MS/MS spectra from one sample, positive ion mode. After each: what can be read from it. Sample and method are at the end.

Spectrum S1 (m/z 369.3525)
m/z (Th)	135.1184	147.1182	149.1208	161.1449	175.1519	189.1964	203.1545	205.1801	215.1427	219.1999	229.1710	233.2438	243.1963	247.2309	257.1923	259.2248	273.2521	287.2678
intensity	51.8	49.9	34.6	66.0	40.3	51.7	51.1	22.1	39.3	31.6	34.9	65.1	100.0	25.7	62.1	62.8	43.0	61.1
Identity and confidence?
Best ion formula, uncertain: C27H45+. A better scan would help confirm this. Much of the strong signal is not assigned to this ion. Retention 25.3 min.

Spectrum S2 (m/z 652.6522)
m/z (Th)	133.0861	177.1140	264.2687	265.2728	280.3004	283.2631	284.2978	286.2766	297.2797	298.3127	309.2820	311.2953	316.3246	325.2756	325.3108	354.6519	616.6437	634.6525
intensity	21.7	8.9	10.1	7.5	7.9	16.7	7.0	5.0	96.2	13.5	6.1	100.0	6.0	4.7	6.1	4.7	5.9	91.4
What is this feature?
Tentatively the lipid Cer 42:1;O2 (C42H83NO3, [M+H]+). What was isolated is the M+2 isotope of that ion. Retention 25.3 min.

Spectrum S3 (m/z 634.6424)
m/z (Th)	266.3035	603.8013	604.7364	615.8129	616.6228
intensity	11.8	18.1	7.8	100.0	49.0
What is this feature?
Best ion formula, uncertain: C42H82NO2+. What was isolated is the M+2 isotope of that ion. Retention 25.3 min.

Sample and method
Organism or sample type: Homo sapiens
Mass spectrometer: LTQ Velos ETD
Clinical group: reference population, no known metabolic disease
Method: LC-MS/MS lipidomics positive mode
Material: blood plasma
Title: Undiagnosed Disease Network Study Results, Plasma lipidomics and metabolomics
